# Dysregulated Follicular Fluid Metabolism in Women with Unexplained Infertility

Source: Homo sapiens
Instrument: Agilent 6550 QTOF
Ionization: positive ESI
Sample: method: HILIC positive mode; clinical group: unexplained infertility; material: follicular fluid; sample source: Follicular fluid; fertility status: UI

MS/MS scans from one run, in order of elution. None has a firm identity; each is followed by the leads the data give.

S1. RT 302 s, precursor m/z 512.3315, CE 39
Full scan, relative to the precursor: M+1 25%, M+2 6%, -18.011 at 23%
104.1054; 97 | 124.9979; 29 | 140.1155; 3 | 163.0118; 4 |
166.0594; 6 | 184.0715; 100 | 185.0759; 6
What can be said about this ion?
Tentatively the lipid LPC 16:0;O (C24H50NO8P, [M+H]+).

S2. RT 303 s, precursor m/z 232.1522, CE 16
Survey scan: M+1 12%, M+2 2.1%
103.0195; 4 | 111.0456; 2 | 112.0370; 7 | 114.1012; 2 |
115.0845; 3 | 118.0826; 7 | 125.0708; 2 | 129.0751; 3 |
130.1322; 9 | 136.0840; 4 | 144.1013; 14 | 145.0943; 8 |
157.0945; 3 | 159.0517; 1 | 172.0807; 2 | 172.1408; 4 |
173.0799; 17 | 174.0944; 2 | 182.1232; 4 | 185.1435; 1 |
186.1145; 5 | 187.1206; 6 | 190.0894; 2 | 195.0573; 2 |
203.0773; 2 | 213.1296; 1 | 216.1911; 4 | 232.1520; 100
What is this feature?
Tentative composition C11H22NO4+.

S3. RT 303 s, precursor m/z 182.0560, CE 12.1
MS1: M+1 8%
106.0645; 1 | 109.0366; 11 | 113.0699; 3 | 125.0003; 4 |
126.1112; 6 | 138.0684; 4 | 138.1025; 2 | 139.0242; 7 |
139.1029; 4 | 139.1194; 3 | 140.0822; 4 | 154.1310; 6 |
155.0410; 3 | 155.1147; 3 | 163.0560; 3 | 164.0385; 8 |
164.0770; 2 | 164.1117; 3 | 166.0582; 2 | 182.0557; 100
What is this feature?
Tentative composition C7H13KNO2+. This ion alone may not settle the call.

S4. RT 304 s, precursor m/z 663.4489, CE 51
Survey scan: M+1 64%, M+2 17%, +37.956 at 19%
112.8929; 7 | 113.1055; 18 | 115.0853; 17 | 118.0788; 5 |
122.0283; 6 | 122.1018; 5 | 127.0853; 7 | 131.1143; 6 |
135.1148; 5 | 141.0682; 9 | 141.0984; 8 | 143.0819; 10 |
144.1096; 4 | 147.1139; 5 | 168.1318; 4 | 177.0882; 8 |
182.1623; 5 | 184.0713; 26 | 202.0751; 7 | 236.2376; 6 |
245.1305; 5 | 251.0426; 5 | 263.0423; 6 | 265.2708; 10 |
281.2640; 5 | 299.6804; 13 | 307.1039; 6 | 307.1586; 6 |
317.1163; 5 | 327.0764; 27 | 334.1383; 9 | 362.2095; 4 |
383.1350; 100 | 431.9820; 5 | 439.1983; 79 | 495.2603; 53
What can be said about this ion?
Composition C42H64O4P+; not identified further.

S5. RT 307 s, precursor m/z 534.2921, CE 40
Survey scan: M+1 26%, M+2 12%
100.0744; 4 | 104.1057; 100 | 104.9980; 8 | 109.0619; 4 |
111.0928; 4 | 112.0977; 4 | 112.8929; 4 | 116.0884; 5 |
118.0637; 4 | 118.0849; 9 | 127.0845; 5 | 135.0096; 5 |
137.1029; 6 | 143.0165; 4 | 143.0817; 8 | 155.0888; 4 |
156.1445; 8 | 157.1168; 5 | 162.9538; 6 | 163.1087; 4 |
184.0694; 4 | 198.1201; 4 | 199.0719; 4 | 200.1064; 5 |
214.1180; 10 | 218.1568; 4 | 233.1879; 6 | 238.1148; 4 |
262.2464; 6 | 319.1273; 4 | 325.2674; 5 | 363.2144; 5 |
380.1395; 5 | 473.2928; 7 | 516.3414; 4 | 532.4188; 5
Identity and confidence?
Probably LPC 16:0, C24H50NO7P, as [M+K]+. This ion alone may not settle the call.

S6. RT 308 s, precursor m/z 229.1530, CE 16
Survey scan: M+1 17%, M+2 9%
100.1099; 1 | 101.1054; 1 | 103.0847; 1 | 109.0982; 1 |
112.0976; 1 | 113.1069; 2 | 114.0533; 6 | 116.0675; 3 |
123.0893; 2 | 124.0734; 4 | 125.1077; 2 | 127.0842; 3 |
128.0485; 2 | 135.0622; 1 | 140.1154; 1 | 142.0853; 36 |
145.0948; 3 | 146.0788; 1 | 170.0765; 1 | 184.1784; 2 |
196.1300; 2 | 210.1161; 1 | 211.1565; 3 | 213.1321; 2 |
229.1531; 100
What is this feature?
[M+H]+ of C11H20N2O3; best candidate, uncertain: Tmap, CC(C(=O)N1CCCC1C(=O)[O-])[N+](C)(C)C. A better scan would help confirm this.
Ranked candidates for C11H20N2O3 [M+H]+: Tmap, CC(C(=O)N1CCCC1C(=O)[O-])[N+](C)(C)C (0.67) | none of these (0.33)

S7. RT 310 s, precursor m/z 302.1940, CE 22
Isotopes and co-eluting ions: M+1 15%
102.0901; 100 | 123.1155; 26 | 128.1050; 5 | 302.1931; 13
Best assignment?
[M+H]+ of C15H27NO5; a weak lead is CC1(C)CC(OC(=O)CCC(=O)O)CC(C)(C)N1CCO or something close to it.
Ranked candidates for C15H27NO5 [M+H]+: CC1(C)CC(OC(=O)CCC(=O)O)CC(C)(C)N1CCO (0.38) | CC1(C)CC(O)CC(C)(C)N1CCOC(=O)CCC(=O)O (0.05) | CCON1C(C)(C)CC(OC(=O)CCC(=O)O)CC1(C)C (0.04) | CC(O)N1C(C)(C)CC(OC(=O)CCC(=O)O)CC1(C)C (0.03) | none of these (0.50)

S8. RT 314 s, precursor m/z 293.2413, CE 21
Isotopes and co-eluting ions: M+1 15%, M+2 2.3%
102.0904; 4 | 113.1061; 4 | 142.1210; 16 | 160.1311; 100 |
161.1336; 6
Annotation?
Peaks explained: 160.1311 C8H18NO2+, 142.1210 C8H16NO+, 102.0904 C5H12NO+. [M+H]+ of C14H32N2O4; best candidate, uncertain: Edetol, CC(O)CN(CCN(CC(C)O)CC(C)O)CC(C)O. Class: Organonitrogen compounds.
Ranked candidates for C14H32N2O4 [M+H]+: Edetol, CC(O)CN(CCN(CC(C)O)CC(C)O)CC(C)O (0.52) | none of these (0.48)

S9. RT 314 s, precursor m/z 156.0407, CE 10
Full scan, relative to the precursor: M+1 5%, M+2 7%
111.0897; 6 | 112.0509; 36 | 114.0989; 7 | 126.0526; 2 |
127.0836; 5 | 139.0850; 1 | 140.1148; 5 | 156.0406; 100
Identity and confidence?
Tentative composition C3H11NO4P+.

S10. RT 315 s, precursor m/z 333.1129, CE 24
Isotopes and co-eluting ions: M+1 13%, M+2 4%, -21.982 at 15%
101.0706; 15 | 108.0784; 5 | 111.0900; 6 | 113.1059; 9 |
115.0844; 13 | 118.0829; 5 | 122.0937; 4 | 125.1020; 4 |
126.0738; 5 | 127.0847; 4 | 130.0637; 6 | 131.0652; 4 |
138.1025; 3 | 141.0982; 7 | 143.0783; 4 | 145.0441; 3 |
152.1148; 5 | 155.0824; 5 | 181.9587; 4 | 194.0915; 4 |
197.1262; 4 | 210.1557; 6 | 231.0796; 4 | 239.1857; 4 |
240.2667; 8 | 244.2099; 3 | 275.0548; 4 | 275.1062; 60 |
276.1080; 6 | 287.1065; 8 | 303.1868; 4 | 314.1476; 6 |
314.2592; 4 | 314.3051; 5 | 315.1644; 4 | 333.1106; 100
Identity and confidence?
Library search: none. No formula scored well. Losses from the precursor: CH2O2 to 287.1065. Fragments with one fitting formula: 130.0637 C9H8N+, 113.1059 C6H13N2+, 111.0900 C6H11N2+.

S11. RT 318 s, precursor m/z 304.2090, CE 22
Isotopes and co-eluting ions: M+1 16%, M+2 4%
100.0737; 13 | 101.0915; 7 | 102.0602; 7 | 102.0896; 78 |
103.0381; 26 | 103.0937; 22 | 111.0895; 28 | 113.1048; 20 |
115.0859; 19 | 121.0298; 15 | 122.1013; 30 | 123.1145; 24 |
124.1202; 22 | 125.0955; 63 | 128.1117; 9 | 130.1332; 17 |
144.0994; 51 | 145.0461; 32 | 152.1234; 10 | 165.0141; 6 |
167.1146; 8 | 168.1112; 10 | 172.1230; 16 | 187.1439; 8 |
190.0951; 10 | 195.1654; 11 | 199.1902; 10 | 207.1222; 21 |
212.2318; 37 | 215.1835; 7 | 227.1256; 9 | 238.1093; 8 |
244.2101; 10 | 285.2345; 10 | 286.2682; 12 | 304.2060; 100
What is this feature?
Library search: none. No formula scored well. Fragments with one fitting formula: 130.1332 C6H16N3+, 115.0859 C5H11N2O+, 103.0381 C4H7O3+.

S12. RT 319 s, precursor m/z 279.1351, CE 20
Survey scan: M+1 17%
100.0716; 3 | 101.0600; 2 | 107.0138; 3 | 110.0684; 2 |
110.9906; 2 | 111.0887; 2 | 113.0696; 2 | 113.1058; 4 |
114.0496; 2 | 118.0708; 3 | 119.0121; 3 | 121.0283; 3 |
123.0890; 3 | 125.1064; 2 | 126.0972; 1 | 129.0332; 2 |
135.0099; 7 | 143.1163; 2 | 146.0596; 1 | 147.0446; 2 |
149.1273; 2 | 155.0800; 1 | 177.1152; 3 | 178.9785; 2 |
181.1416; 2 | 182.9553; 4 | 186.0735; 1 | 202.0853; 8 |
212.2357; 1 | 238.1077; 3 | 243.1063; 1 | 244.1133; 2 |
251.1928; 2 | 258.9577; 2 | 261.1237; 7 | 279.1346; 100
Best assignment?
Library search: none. No formula scored well. Losses from the precursor: H2O to 261.1237. Fragments with one fitting formula: 143.1163 C7H15N2O+, 125.1064 C7H13N2+, 113.1058 C6H13N2+.

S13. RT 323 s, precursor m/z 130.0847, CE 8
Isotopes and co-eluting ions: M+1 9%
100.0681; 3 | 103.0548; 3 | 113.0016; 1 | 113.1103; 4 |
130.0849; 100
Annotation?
Tentative composition C6H12NO2+. Possibly formed in the source.

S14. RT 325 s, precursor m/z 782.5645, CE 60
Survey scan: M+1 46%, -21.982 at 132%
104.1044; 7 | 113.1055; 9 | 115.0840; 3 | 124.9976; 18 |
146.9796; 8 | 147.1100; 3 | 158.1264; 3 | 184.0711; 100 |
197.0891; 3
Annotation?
C44H81NO8P+; most likely C44H80NO8P as [M+H]+. No structure assigned. Class: Glycerophospholipids.

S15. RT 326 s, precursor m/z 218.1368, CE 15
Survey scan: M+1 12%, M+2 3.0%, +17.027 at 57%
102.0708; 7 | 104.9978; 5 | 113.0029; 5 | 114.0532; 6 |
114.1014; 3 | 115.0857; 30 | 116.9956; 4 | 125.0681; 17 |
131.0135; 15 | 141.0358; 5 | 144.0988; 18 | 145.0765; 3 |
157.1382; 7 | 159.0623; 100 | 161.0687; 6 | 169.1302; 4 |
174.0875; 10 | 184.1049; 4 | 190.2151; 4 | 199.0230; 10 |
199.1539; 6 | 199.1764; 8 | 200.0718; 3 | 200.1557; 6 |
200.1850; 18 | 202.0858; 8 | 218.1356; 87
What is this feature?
Tentative composition C10H20NO4+. Much of the strong signal is not assigned to this ion.

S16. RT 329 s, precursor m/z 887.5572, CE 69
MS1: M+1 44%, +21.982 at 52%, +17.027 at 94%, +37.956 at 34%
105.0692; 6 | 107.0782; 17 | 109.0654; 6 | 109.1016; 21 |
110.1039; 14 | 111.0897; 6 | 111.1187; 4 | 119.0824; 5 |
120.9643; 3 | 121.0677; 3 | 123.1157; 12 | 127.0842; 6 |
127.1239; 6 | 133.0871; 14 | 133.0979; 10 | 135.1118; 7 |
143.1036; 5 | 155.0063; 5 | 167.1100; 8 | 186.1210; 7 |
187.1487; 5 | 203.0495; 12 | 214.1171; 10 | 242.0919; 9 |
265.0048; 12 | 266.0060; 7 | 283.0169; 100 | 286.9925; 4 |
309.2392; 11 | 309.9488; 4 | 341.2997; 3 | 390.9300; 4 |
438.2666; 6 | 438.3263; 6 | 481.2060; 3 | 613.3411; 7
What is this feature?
Peaks explained: 613.3411 C30H55NaO9P+, 309.2392 C19H33O3+, 283.0169 C6H13NaO9P+, 123.1157 C9H15+, 105.0692 C8H9+. Tentatively the lipid PI 36:1 (C45H85O13P, [M+Na]+).
